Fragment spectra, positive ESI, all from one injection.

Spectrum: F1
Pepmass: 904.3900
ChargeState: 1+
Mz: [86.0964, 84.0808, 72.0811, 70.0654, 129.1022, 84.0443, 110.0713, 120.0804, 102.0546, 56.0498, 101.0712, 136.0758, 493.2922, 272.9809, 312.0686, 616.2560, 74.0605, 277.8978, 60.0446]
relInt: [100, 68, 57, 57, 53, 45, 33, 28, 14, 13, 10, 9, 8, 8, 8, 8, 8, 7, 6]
Small ions: 136.0758 C8H10NO+, 129.1022 C6H13N2O+, 120.0804 C8H10N+, 110.0713 C5H8N3+, 102.0546 C4H8NO2+, 101.0712 C4H9N2O+, 86.0964 C5H12N+, 84.0808 C5H10N+, 84.0443 C4H6NO+, 72.0811 C4H10N+, 70.0654 C4H8N+, 60.0446 C2H6NO+, 56.0498 C3H6N+. Possible markers: 120.0804 (phenylalanine immonium), 110.0713 (histidine immonium), 86.0964 (leucine or isoleucine immonium). No formula scored well. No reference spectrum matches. Eluted at 4.4 min.

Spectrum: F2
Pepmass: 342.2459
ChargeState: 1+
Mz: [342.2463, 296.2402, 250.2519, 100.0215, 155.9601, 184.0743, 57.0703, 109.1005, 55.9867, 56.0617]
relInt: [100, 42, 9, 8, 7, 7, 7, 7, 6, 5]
Best ion formula, uncertain: C19H36NO2S+. Eluted at 6.5 min.
Annotated peaks: 342.2463 C19H36NO2S+ precursor; 296.2402 C18H34NS+; 250.2519 C17H32N+; 109.1005 C8H13+; 100.0215 C4H6NS+; 57.0703 C4H9+

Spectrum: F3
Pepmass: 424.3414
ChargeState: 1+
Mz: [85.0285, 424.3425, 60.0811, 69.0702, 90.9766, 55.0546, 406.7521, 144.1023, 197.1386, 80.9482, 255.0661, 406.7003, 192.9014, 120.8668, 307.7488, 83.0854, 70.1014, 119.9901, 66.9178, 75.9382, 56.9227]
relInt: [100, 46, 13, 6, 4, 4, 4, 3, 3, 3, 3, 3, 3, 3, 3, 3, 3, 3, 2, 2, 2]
Ion formula C25H46NO4+; adduct and structure open. A better scan would help confirm this. Eluted at 6.5 min.
Annotated peaks: 424.3425 C25H46NO4+ precursor; 85.0285 C4H5O2+; 69.0702 C5H9+; 60.0811 C3H10N+

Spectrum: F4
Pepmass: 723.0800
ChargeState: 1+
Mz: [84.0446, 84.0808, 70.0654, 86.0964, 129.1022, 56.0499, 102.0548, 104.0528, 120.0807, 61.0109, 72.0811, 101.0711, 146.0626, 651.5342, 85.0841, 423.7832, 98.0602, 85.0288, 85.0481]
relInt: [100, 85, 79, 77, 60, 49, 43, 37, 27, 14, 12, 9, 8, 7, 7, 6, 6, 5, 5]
Small ions: 129.1022 C6H13N2O+, 120.0807 C8H10N+, 102.0548 C4H8NO2+, 101.0711 C4H9N2O+, 98.0602 C5H8NO+, 86.0964 C5H12N+, 84.0808 C5H10N+, 84.0446 C4H6NO+, 72.0811 C4H10N+, 70.0654 C4H8N+. Possible markers: 120.0807 (phenylalanine immonium), 86.0964 (leucine or isoleucine immonium), 84.0808 (lysine or pipecolate immonium). No formula scored well. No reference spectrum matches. Eluted at 4.2 min.

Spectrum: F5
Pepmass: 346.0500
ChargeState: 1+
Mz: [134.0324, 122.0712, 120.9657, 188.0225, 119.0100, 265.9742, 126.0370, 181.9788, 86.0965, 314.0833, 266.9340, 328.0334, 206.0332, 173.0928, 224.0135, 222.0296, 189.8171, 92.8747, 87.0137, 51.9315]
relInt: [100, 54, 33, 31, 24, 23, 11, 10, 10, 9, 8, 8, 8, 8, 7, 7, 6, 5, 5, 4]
Small ions: 122.0712 C6H8N3+, 86.0965 C5H12N+. No formula scored well. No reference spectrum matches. Eluted at 0.3 min.

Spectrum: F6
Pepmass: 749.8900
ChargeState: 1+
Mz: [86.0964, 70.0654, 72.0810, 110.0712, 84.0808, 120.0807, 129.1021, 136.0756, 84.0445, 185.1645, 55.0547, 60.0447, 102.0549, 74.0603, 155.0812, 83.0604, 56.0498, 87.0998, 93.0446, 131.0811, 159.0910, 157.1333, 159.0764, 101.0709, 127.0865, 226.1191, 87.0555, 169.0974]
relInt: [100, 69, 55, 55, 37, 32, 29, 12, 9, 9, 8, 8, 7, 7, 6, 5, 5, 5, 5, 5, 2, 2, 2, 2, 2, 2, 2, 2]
Small ions: 155.0812 C7H11N2O2+, 136.0756 C8H10NO+, 129.1021 C6H13N2O+, 120.0807 C8H10N+, 110.0712 C5H8N3+, 102.0549 C4H8NO2+, 86.0964 C5H12N+, 84.0808 C5H10N+, 84.0445 C4H6NO+, 83.0604 C4H7N2+, 74.0603 C3H8NO+, 72.0810 C4H10N+, 70.0654 C4H8N+, 60.0447 C2H6NO+, 56.0498 C3H6N+. Possible markers: 120.0807 (phenylalanine immonium), 110.0712 (histidine immonium), 86.0964 (leucine or isoleucine immonium). No formula scored well. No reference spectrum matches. Eluted at 4.5 min.

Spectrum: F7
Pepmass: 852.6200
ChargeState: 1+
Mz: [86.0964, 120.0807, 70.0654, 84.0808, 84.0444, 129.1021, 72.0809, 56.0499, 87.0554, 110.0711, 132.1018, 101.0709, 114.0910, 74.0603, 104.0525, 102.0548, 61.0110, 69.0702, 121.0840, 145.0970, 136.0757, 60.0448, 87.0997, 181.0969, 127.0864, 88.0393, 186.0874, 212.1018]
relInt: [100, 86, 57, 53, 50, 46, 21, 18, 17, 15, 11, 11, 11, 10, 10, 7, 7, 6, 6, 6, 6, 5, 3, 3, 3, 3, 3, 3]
Small ions: 145.0970 C6H13N2O2+, 136.0757 C8H10NO+, 132.1018 C6H14NO2+, 129.1021 C6H13N2O+, 120.0807 C8H10N+, 114.0910 C6H12NO+, 110.0711 C5H8N3+, 102.0548 C4H8NO2+, 101.0709 C4H9N2O+, 87.0554 C3H7N2O+, 86.0964 C5H12N+, 84.0808 C5H10N+, 84.0444 C4H6NO+, 74.0603 C3H8NO+, 72.0809 C4H10N+, 70.0654 C4H8N+, 69.0702 C5H9+, 60.0448 C2H6NO+. Possible markers: 120.0807 (phenylalanine immonium), 86.0964 (leucine or isoleucine immonium), 84.0808 (lysine or pipecolate immonium). No formula scored well. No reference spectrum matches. Eluted at 4.2 min.

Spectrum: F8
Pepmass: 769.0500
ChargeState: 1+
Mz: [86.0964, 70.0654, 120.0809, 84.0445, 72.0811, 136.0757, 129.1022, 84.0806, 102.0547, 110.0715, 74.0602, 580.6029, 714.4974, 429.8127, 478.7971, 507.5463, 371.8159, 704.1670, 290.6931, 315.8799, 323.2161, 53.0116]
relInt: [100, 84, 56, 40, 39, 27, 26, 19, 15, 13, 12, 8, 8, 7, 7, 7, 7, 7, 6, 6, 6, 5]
Small ions: 136.0757 C8H10NO+, 129.1022 C6H13N2O+, 120.0809 C8H10N+, 110.0715 C5H8N3+, 102.0547 C4H8NO2+, 86.0964 C5H12N+, 84.0806 C5H10N+, 84.0445 C4H6NO+, 74.0602 C3H8NO+, 72.0811 C4H10N+, 70.0654 C4H8N+. Possible markers: 136.0757 (tyrosine immonium), 120.0809 (phenylalanine immonium), 86.0964 (leucine or isoleucine immonium). No formula scored well. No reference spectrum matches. Eluted at 5.3 min.

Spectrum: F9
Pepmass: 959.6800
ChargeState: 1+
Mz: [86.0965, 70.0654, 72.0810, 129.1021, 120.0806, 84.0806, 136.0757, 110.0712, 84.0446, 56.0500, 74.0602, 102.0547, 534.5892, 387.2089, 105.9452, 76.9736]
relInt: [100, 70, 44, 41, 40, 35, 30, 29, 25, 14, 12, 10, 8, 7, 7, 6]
Small ions: 136.0757 C8H10NO+, 129.1021 C6H13N2O+, 120.0806 C8H10N+, 110.0712 C5H8N3+, 102.0547 C4H8NO2+, 86.0965 C5H12N+, 84.0806 C5H10N+, 84.0446 C4H6NO+, 74.0602 C3H8NO+, 72.0810 C4H10N+, 70.0654 C4H8N+. Possible markers: 136.0757 (tyrosine immonium), 120.0806 (phenylalanine immonium), 110.0712 (histidine immonium). No formula scored well. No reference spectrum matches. Eluted at 5.3 min.

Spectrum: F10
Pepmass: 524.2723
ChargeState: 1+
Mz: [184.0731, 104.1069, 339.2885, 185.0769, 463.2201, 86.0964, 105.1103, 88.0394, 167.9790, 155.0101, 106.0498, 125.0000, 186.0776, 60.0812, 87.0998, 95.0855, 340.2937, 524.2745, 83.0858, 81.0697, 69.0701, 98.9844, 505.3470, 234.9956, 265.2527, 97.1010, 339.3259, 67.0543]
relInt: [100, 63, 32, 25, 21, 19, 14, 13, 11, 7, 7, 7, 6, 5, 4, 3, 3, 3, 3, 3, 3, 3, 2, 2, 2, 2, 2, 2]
Small ions: 106.0498 C3H8NO3+, 104.1069 C5H14NO+, 88.0394 C3H6NO2+, 86.0964 C5H12N+. Possible markers: 104.1069 (choline). No formula scored well. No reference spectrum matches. Eluted at 6.3 min.

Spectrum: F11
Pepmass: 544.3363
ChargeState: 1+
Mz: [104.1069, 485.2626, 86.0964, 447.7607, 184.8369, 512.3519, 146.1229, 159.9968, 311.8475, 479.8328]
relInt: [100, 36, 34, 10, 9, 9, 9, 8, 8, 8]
Ion C26H52NNaO7P+, likely [M+Na]+ of C26H52NO7P; structure open. Class: Glycerophospholipids. Eluted at 6.5 min.
Annotated peaks: 485.2626 C23H43NaO7P+; 104.1069 C5H14NO+; 86.0964 C5H12N+

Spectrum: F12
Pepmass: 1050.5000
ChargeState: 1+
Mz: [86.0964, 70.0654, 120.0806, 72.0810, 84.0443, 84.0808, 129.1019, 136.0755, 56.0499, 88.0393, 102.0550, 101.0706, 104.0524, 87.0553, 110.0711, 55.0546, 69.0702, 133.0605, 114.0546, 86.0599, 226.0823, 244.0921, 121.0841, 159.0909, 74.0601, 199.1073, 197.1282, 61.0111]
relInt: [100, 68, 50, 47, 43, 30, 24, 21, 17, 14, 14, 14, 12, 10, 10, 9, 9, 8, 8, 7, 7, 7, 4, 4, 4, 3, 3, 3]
Small ions: 136.0755 C8H10NO+, 129.1019 C6H13N2O+, 120.0806 C8H10N+, 114.0546 C5H8NO2+, 110.0711 C5H8N3+, 102.0550 C4H8NO2+, 101.0706 C4H9N2O+, 88.0393 C3H6NO2+, 87.0553 C3H7N2O+, 86.0964 C5H12N+, 86.0599 C4H8NO+, 84.0808 C5H10N+, 84.0443 C4H6NO+, 72.0810 C4H10N+, 70.0654 C4H8N+, 69.0702 C5H9+, 55.0546 C4H7+. Possible markers: 136.0755 (tyrosine immonium), 120.0806 (phenylalanine immonium), 86.0964 (leucine or isoleucine immonium). No formula scored well. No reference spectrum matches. Eluted at 4.9 min.

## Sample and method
Organism: Mus musculus
MS platform: Q Exactive
Preparation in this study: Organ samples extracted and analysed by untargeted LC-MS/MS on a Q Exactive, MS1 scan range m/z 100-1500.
Sex: female
Material: brain
Data set: ABX 3D Mouse Plates 22-28
Repository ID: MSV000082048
